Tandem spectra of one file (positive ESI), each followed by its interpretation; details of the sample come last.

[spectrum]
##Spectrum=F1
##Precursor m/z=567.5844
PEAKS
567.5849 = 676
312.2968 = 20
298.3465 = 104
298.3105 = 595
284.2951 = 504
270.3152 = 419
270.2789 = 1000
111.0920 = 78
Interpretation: The ion at 284.2951 would be the monomer if this is a proton-bound dimer. Small ions: 111.0920 C6H11N2+. Ranked ion formulas (unconfirmed): C36H75N2O2+ (94% of fragment height). RT = 3.7 min

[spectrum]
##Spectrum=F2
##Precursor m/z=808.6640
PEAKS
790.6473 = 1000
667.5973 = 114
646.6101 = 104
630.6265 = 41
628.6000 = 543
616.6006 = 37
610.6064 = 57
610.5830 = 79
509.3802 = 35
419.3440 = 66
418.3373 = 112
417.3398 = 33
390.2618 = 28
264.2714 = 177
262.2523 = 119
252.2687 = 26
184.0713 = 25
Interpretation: Ion formula C48H90NO8+; adduct and structure open. RT = 7.7 min

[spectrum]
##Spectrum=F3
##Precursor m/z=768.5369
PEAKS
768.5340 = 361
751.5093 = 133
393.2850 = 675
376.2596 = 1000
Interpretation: [2M+NH4]+ of C21H33N3O3; best candidate, uncertain: CC(C)(C)C(=O)Nc1cc(NC(=O)C(C)(C)C)cc(NC(=O)C(C)(C)C)c1. Another ion of the same compound would help confirm this. RT = 0.7 min.
Peaks: 768.5340: C42H70N7O6+ (precursor); 751.5093: C42H67N6O6+ (NH3 lost); 393.2850: C21H37N4O3+; 376.2596: C21H34N3O3+

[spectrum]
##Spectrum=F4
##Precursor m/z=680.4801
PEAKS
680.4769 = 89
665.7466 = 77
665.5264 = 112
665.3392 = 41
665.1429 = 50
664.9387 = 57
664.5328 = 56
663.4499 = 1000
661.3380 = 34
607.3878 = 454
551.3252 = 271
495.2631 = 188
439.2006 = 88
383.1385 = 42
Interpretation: [M+NH4]+ of C42H63O4P; best candidate, uncertain: Tris(2,4-di-tert-butylphenyl)phosphate, CC(C)(C)c1ccc(OP(=O)(Oc2ccc(C(C)(C)C)cc2C(C)(C)C)Oc2ccc(C(C)(C)C)cc2C(C)(C)C)c(C(C)(C)C)c1. Class: Organic phosphoric acids and derivatives. RT = 7.6 min.
Peaks: 680.4769: C42H67NO4P+ (precursor); 663.4499: C42H64O4P+ (NH3 lost); 607.3878: C38H56O4P+ (C4H11N lost); 551.3252: C34H48O4P+; 495.2631: C30H40O4P+; 439.2006: C26H32O4P+; 383.1385: C22H24O4P+
Possible structures for C42H63O4P [M+NH4]+ (probability): Tris(2,4-di-tert-butylphenyl)phosphate, CC(C)(C)c1ccc(OP(=O)(Oc2ccc(C(C)(C)C)cc2C(C)(C)C)Oc2ccc(C(C)(C)C)cc2C(C)(C)C)c(C(C)(C)C)c1 (0.60); tris(3,5-ditert-butylphenyl) phosphate, CC(C)(C)c1cc(OP(=O)(Oc2cc(C(C)(C)C)cc(C(C)(C)C)c2)Oc2cc(C(C)(C)C)cc(C(C)(C)C)c2)cc(C(C)(C)C)c1 (0.04); none of these (0.36)

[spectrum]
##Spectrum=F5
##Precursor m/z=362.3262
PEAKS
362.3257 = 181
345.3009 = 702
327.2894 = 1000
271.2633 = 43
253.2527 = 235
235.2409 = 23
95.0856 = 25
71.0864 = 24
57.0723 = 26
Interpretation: Likely the lipid MG 17:0 (C20H40O4, [M+NH4]+). RT = 3.1 min.
Peaks: 362.3257: C20H44NO4+ (precursor); 345.3009: C20H41O4+ (NH3 lost); 327.2894: C20H39O3+ (H2O + NH3 lost); 271.2633: C17H35O2+ (C3H9NO2 lost); 253.2527: C17H33O+

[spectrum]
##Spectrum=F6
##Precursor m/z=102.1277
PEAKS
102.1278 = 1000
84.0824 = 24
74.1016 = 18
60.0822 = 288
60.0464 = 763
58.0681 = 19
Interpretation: Best ion formula, uncertain: C6H16N+. RT = 4.6 min

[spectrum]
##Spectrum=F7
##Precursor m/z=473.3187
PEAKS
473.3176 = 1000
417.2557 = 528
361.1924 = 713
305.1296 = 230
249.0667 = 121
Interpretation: Best ion formula, uncertain: C29H46O3P+. Class: Benzene and substituted derivatives. RT = 4.7 min.
Peaks: 473.3176: C29H46O3P+ (precursor); 417.2557: C25H38O3P+ (C4H8 lost); 361.1924: C21H30O3P+; 305.1296: C17H22O3P+; 249.0667: C13H14O3P+
Possible structures for C29H45O3P [M+H]+ (probability): CC(C)(C)c1ccc(OP(C)(=O)Oc2ccc(C(C)(C)C)cc2C(C)(C)C)c(C(C)(C)C)c1 (0.30); bis(2,4-ditert-butylphenyl) methyl phosphite, COP(Oc1ccc(C(C)(C)C)cc1C(C)(C)C)Oc1ccc(C(C)(C)C)cc1C(C)(C)C (0.11); Cc1cc(C(C)(C)C)c(OP(O)Oc2ccc(C(C)(C)C)cc2C(C)(C)C)c(C(C)(C)C)c1 (0.04); Cc1cc(C(C)(C)C)cc(C(C)(C)C)c1OP(O)Oc1ccc(C(C)(C)C)cc1C(C)(C)C (0.03); none of these (0.52)

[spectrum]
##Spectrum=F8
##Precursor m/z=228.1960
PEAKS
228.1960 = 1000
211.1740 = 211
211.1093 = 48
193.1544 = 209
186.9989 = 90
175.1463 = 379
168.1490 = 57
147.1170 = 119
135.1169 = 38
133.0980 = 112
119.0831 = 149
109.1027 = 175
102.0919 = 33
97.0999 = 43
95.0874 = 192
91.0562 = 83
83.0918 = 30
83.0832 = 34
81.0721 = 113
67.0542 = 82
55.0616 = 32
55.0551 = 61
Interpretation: Ion formula C13H26NO2+; adduct and structure open. This scan alone may not settle the call. Much of the strong signal is not assigned to this ion. RT = 3.1 min

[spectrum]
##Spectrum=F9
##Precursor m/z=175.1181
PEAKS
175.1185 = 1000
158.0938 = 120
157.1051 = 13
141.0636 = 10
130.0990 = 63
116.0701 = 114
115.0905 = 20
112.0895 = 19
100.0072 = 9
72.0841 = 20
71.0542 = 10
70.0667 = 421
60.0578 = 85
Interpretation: Best ion formula, uncertain: C6H15N4O2+. This scan alone may not settle the call. RT = 2.8 min

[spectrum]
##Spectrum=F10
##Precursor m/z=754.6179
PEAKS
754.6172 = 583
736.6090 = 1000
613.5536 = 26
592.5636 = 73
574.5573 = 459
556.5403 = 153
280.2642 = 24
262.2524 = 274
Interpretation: Tentatively the lipid HexCer 38:2;O2 (C44H83NO8, [M+H]+). RT = 7.0 min.
Peaks: 754.6172: C44H84NO8+ (precursor); 736.6090: C44H82NO7+ (H2O lost); 592.5636: C38H74NO3+; 574.5573: C38H72NO2+; 262.2524: C18H32N+

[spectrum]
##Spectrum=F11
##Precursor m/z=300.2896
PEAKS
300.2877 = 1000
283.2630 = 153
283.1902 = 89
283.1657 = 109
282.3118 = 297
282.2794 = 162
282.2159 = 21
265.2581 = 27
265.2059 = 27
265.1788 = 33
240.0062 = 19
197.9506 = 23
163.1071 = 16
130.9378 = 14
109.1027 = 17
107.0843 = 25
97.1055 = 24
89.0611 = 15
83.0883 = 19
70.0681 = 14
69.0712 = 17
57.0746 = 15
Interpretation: Ion formula C18H38NO2+; adduct and structure open. RT = 2.5 min

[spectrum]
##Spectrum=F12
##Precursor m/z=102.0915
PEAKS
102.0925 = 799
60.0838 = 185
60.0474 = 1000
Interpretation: Best ion formula, uncertain: C5H12NO+. RT = 1.3 min

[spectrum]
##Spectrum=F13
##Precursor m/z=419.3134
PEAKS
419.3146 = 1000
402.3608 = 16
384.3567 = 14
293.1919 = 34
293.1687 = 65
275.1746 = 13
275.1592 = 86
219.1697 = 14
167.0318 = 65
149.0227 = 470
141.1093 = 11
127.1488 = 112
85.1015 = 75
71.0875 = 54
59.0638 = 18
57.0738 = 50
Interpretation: Likely formula C26H42O4 ([M+H]+, ion C26H43O4+). Class: Benzene and substituted derivatives. This scan alone may not settle the call. RT = 4.3 min.
Peaks: 419.3146: C26H43O4+ (precursor); 149.0227: C8H5O3+; 127.1488: C9H19+; 85.1015: C6H13+
Possible structures for C26H42O4 [M+H]+ (probability): Diisononyl phthalate, CC(C)CCCCCCOC(=O)c1ccccc1C(=O)OCCCCCCC(C)C (0.12); 2-(15-methylheptadecoxycarbonyl)benzoic acid, CCC(C)CCCCCCCCCCCCCCOC(=O)c1ccccc1C(=O)O (0.11); 2-(16-methylheptadecoxycarbonyl)benzoic acid, CC(C)CCCCCCCCCCCCCCCOC(=O)c1ccccc1C(=O)O (0.08); bis(4,5-dimethylheptyl) benzene-1,2-dicarboxylate, CCC(C)C(C)CCCOC(=O)c1ccccc1C(=O)OCCCC(C)C(C)CC (0.06); CCCCCCCCCCCCOC(=O)c1ccccc1C(=O)OC(C)C(C)(C)C (0.04); none of these (0.59)

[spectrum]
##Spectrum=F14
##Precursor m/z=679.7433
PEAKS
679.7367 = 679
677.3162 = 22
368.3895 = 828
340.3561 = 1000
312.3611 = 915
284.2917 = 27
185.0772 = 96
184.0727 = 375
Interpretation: Ranked ion formulas (unconfirmed): C45H95N2O+ (68% of fragment height). RT = 5.3 min

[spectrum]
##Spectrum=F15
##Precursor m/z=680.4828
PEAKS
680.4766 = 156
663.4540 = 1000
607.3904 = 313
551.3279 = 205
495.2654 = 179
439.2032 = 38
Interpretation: [M+NH4]+ of C42H63O4P; best candidate, uncertain: Tris(2,4-di-tert-butylphenyl)phosphate, CC(C)(C)c1ccc(OP(=O)(Oc2ccc(C(C)(C)C)cc2C(C)(C)C)Oc2ccc(C(C)(C)C)cc2C(C)(C)C)c(C(C)(C)C)c1. Class: Organic phosphoric acids and derivatives. RT = 8.0 min.
Peaks: 680.4766: C42H67NO4P+ (precursor); 663.4540: C42H64O4P+ (NH3 lost); 607.3904: C38H56O4P+ (C4H11N lost); 551.3279: C34H48O4P+; 495.2654: C30H40O4P+
Possible structures for C42H63O4P [M+NH4]+ (probability): Tris(2,4-di-tert-butylphenyl)phosphate, CC(C)(C)c1ccc(OP(=O)(Oc2ccc(C(C)(C)C)cc2C(C)(C)C)Oc2ccc(C(C)(C)C)cc2C(C)(C)C)c(C(C)(C)C)c1 (0.61); tris(3,5-ditert-butylphenyl) phosphate, CC(C)(C)c1cc(OP(=O)(Oc2cc(C(C)(C)C)cc(C(C)(C)C)c2)Oc2cc(C(C)(C)C)cc(C(C)(C)C)c2)cc(C(C)(C)C)c1 (0.04); none of these (0.35)

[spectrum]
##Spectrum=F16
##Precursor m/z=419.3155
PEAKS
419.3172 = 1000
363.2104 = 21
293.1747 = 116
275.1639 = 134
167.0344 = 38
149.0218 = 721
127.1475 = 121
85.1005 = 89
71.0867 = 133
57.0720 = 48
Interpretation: Ion formula C26H43O4+; adduct and structure open. This scan alone may not settle the call. RT = 4.7 min

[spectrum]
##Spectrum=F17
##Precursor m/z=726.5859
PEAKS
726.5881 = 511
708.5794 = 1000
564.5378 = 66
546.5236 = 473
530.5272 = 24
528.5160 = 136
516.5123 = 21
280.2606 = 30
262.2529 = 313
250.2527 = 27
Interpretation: Tentatively the lipid HexCer 36:2;O2 (C42H79NO8, [M+H]+). RT = 6.3 min.
Peaks: 726.5881: C42H80NO8+ (precursor); 708.5794: C42H78NO7+ (H2O lost); 564.5378: C36H70NO3+; 546.5236: C36H68NO2+; 528.5160: C36H66NO+; 262.2529: C18H32N+

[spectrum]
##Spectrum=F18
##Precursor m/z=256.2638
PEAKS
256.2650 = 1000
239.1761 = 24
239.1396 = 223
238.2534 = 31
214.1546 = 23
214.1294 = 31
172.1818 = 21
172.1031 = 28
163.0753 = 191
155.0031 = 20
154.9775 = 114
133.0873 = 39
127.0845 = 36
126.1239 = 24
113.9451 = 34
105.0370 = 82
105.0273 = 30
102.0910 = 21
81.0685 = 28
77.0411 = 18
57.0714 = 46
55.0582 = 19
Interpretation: Best ion formula, uncertain: C16H34NO+. This spectrum alone may not be enough to confirm it. RT = 1.7 min

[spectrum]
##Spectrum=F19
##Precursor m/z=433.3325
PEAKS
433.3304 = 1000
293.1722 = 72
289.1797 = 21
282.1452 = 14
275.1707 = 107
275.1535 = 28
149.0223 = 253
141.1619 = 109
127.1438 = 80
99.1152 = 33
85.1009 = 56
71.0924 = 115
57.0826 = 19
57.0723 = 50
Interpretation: Ion formula C27H45O4+; adduct and structure open. This scan alone may not settle the call. RT = 5.2 min

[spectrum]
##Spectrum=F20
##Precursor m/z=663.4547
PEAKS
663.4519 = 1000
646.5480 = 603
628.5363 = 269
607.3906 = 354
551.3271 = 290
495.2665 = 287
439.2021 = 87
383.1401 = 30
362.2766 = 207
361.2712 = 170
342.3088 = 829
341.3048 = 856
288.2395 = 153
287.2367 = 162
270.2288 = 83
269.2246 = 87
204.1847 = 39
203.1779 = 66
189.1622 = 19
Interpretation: Best ion formula, uncertain: C42H64O4P+. RT = 8.0 min

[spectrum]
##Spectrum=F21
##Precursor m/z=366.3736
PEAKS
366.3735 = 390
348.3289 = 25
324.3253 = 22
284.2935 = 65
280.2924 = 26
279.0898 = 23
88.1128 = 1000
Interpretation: Best ion formula, uncertain: C24H48NO+. RT = 4.8 min.
Peaks: 366.3735: C24H48NO+ (precursor); 284.2935: C18H38NO+ (C6H10 lost); 88.1128: C5H14N+

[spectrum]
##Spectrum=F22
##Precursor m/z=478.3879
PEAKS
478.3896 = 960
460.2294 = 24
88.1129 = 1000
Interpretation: Best ion formula, uncertain: C29H52NO4+. Class: Steroids and steroid derivatives. RT = 9.0 min.
Peaks: 478.3896: C29H52NO4+ (precursor); 88.1129: C5H14N+

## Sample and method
Species: Mus musculus
Treatment: high-fat diet
Strain: C57BL/6
Time: 16 weeks of age
Material: dorsal root ganglia
Title: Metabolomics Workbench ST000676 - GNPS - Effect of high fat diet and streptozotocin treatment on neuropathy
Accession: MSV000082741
